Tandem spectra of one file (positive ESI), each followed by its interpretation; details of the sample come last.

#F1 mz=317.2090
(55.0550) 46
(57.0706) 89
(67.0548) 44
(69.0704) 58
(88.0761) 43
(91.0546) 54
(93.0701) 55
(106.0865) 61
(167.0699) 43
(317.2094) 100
Formula candidates: C15H29N2O5+ 0.52. If right, neutral C15H28N2O5, [M+H]+. If C15H29N2O5+: peaks explained: 167.0699 C9H11O3+, 106.0865 C4H12NO2+, 93.0701 C7H9+, 91.0546 C7H7+, 88.0761 C4H10NO+, 69.0704 C5H9+, 67.0548 C5H7+, 57.0706 C4H9+, 55.0550 C4H7+. RT = 371 s

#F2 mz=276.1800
(57.0703) 8 C4H9+
(79.0546) 7 C6H7+
(91.0545) 9 C7H7+
(105.0703) 12 C8H9+
(107.0857) 63 C8H11+
(133.0647) 9 C9H9O+
(135.0804) 100 C9H11O+
(180.8879) 9
(208.8822) 9
(209.0110) 7
Best ion formula, uncertain: C13H26NO5+. A better scan would help confirm this. RT = 367 s

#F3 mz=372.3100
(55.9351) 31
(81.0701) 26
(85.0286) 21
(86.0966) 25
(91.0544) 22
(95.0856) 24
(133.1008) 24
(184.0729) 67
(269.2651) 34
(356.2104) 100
By mass alone: 95.0856 C7H11+, 91.0544 C7H7+, 86.0966 C5H12N+, 85.0286 C4H5O2+, 81.0701 C6H9+. RT = 368 s

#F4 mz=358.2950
(67.0549) 48 C5H7+
(69.0703) 21 C5H9+
(79.0546) 49 C6H7+
(81.0703) 100 C6H9+
(93.0700) 49 C7H9+
(95.0859) 72 C7H11+
(121.1012) 23 C9H13+
(135.1162) 25 C10H15+
(258.2206) 23 C18H28N+
(342.1958) 47
Best ion formula, uncertain: C20H40NO4+. RT = 363 s

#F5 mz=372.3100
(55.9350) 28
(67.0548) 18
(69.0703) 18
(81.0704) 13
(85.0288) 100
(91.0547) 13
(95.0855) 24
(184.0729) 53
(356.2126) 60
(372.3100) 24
By mass alone: 91.0547 C7H7+, 85.0288 C4H5O2+, 81.0704 C6H9+, 69.0703 C5H9+, 67.0548 C5H7+. RT = 367 s

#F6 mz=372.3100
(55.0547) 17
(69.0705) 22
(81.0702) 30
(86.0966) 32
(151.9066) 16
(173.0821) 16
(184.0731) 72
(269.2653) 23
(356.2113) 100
By mass alone: 86.0966 C5H12N+, 81.0702 C6H9+, 69.0705 C5H9+, 55.0547 C4H7+. RT = 368 s

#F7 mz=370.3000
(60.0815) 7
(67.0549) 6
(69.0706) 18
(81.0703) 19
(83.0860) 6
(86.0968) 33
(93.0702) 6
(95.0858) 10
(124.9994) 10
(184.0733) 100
By mass alone: 95.0858 C7H11+, 93.0702 C7H9+, 86.0968 C5H12N+, 83.0860 C6H11+, 81.0703 C6H9+, 69.0706 C5H9+, 67.0549 C5H7+, 60.0815 C3H10N+. RT = 370 s

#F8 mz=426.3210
(55.0550) 7 C4H7+
(57.0706) 18 C4H9+
(59.0498) 100 C3H7O+
(86.0967) 8
(103.0756) 9 C5H11O2+
(115.1117) 12 C7H15O+
(159.1377) 16 C9H19O2+
(173.1536) 16 C10H21O2+
(184.0728) 17
(316.1311) 11
Ion C24H44NO5+, likely [M+NH4]+ of C24H40O5; structure open. A better scan would help confirm this. RT = 368 s

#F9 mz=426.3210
(57.0706) 17 C4H9+
(59.0498) 100 C3H7O+
(67.0549) 12 C5H7+
(81.0704) 12 C6H9+
(86.0968) 16
(103.0756) 10 C5H11O2+
(115.1120) 12 C7H15O+
(125.0000) 11
(173.1535) 18 C10H21O2+
(184.0732) 25
Ion C24H44NO5+, likely [M+NH4]+ of C24H40O5; structure open. A better scan would help confirm this. RT = 369 s

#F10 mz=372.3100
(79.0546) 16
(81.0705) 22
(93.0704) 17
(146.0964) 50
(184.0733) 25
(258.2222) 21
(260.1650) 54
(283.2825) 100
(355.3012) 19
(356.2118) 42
Best ion formula, uncertain: C21H42NO4+. A better scan would help confirm this. RT = 371 s

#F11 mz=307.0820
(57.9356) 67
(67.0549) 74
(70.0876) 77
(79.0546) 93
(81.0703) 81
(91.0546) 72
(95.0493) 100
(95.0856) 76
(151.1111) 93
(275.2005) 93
By mass alone: 95.0856 C7H11+, 91.0546 C7H7+, 81.0703 C6H9+, 79.0546 C6H7+, 67.0549 C5H7+. RT = 362 s

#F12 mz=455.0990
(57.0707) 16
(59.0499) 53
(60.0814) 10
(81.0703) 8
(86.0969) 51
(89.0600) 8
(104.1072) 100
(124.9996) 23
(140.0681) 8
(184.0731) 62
By mass alone: 104.1072 C5H14NO+, 89.0600 C4H9O2+, 86.0969 C5H12N+, 81.0703 C6H9+, 60.0814 C3H10N+, 59.0499 C3H7O+, 57.0707 C4H9+. RT = 366 s

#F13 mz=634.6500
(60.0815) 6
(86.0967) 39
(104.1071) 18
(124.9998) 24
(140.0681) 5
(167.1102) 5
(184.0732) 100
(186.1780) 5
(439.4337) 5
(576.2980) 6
By mass alone: 104.1071 C5H14NO+, 86.0967 C5H12N+, 60.0815 C3H10N+. RT = 370 s

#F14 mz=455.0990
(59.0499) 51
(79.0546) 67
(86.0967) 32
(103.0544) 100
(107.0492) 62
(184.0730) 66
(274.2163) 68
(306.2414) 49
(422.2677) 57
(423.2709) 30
By mass alone: 103.0544 C8H7+, 86.0967 C5H12N+, 79.0546 C6H7+, 59.0499 C3H7O+. RT = 363 s

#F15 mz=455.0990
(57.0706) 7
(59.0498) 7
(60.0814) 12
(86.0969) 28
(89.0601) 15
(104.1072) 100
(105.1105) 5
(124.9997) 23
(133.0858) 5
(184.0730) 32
By mass alone: 104.1072 C5H14NO+, 89.0601 C4H9O2+, 86.0969 C5H12N+, 60.0814 C3H10N+, 59.0498 C3H7O+, 57.0706 C4H9+. RT = 370 s

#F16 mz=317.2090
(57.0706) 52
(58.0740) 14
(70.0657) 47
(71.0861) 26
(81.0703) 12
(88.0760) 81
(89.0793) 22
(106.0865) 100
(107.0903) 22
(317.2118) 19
By mass alone: 106.0865 C4H12NO2+, 88.0760 C4H10NO+, 81.0703 C6H9+, 71.0861 C5H11+, 70.0657 C4H8N+, 57.0706 C4H9+. Formula candidates: C15H29N2O5+ 0.33. RT = 362 s

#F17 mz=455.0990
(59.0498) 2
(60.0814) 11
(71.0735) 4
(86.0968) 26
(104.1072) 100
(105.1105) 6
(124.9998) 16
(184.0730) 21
By mass alone: 104.1072 C5H14NO+, 86.0968 C5H12N+, 60.0814 C3H10N+. RT = 367 s

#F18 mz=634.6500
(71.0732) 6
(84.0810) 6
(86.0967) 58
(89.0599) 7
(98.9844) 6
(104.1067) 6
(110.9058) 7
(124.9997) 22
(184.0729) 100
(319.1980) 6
By mass alone: 104.1067 C5H14NO+, 89.0599 C4H9O2+, 86.0967 C5H12N+, 84.0810 C5H10N+. RT = 367 s

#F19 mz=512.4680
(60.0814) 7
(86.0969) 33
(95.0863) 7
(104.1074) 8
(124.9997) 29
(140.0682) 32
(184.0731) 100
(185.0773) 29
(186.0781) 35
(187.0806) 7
By mass alone: 104.1074 C5H14NO+, 95.0863 C7H11+, 86.0969 C5H12N+, 60.0814 C3H10N+. RT = 369 s

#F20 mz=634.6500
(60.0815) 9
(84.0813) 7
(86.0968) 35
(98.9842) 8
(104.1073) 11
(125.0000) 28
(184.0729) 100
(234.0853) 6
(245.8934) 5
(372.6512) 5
By mass alone: 104.1073 C5H14NO+, 86.0968 C5H12N+, 84.0813 C5H10N+, 60.0815 C3H10N+. RT = 364 s

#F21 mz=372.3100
(55.0548) 22 C4H7+
(55.9352) 22
(67.0548) 26 C5H7+
(81.0701) 31 C6H9+
(85.0287) 100 C4H5O2+
(184.0727) 25
(269.2660) 24
(299.1459) 18
(356.2111) 67
(372.3120) 70 C21H42NO4+ precursor
Ion formula C21H42NO4+; adduct and structure open. Class: Fatty Acyls. A better scan would help confirm this. RT = 367 s

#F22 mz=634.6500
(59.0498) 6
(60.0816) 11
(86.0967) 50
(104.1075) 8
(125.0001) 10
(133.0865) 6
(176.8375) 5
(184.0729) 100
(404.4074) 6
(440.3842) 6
By mass alone: 104.1075 C5H14NO+, 86.0967 C5H12N+, 60.0816 C3H10N+, 59.0498 C3H7O+. RT = 369 s

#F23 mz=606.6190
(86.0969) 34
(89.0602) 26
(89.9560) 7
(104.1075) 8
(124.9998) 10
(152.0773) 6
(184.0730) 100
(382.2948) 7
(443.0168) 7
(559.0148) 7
By mass alone: 104.1075 C5H14NO+, 89.0602 C4H9O2+, 86.0969 C5H12N+. RT = 366 s

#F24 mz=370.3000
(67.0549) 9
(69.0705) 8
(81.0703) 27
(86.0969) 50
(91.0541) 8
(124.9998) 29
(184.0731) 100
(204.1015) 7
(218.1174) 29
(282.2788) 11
By mass alone: 86.0969 C5H12N+, 81.0703 C6H9+, 69.0705 C5H9+, 67.0549 C5H7+. RT = 371 s

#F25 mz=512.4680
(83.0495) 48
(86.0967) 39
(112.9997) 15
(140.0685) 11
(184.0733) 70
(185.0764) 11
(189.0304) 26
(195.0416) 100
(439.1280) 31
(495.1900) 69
By mass alone: 86.0967 C5H12N+. RT = 370 s

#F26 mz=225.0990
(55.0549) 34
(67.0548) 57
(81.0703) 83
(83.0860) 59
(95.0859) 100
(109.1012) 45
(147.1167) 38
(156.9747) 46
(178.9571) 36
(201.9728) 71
Reads as inorganic or metal-containing ion. A better scan would help confirm this. RT = 364 s

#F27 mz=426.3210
(57.0706) 26 C4H9+
(59.0498) 100 C3H7O+
(86.0970) 13
(95.0494) 17 C6H7O+
(103.0757) 21 C5H11O2+
(151.1118) 13 C10H15O+
(159.1382) 44 C9H19O2+
(184.0730) 27
(293.2101) 12 C18H29O3+
(307.2260) 26 C19H31O3+
[M+NH4]+ of C24H40O5; probably cholic acid, CC(CCC(=O)O)C1CCC2C3C(O)CC4CC(O)CCC4(C)C3CC(O)C12C or a near isomer. A better scan would help confirm this. RT = 365 s.
Chance of each structure for C24H40O5 [M+NH4]+: cholic acid, CC(CCC(=O)O)C1CCC2C3C(O)CC4CC(O)CCC4(C)C3CC(O)C12C (0.14); CCCCCCC(C)CC(O)C=CC1C(O)CC(=O)C1CCCCC=CC(=O)O (0.10); Muricholic acid, CC(CCC(=O)O)C1CCC2C3C(O)C(O)C4CC(O)CCC4(C)C3CCC12C (0.10); CC(CCC(=O)O)C1CCC2C3C(CCC12C)C1(C)CCC(O)CC1CC3(O)O (0.09); Cygnocholic acid, CC(CCC(=O)O)C1CC(O)C2C3C(O)CC4CC(O)CCC4(C)C3CCC12C (0.05); something else (0.52)

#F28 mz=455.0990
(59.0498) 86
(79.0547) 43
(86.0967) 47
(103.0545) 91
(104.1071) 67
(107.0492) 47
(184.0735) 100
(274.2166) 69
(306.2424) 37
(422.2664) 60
By mass alone: 104.1071 C5H14NO+, 103.0545 C8H7+, 86.0967 C5H12N+, 79.0547 C6H7+, 59.0498 C3H7O+. RT = 364 s

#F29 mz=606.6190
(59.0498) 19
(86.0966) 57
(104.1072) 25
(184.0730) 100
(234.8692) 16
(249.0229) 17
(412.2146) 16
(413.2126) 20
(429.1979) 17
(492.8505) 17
By mass alone: 104.1072 C5H14NO+, 86.0966 C5H12N+, 59.0498 C3H7O+. RT = 363 s

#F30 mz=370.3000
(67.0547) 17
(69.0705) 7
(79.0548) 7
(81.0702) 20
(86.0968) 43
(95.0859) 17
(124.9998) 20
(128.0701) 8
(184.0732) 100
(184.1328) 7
By mass alone: 95.0859 C7H11+, 86.0968 C5H12N+, 81.0702 C6H9+, 79.0548 C6H7+, 69.0705 C5H9+, 67.0547 C5H7+. RT = 367 s

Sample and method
Organism or sample type: Papio
Instrument: Q Exactive
Study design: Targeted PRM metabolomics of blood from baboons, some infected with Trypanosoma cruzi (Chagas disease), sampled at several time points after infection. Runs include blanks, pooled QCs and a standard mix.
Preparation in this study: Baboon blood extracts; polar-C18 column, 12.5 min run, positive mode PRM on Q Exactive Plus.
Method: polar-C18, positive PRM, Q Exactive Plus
Material: blood
Project: Massive UTEP BB Pos PRM 04192019
